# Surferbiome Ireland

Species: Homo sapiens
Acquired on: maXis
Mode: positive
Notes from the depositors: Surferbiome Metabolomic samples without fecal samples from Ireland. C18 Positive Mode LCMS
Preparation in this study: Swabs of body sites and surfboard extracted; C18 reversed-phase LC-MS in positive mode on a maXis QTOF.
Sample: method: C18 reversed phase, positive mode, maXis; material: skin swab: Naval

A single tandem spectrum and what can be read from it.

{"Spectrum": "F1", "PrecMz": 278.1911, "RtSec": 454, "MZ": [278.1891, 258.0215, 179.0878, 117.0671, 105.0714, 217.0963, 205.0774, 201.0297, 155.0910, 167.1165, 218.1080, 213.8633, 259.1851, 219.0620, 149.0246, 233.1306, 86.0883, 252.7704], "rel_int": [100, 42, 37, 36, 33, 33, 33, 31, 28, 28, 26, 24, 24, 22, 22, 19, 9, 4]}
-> Tentative composition C20H24N+. Much of the strong signal is not assigned to this ion.
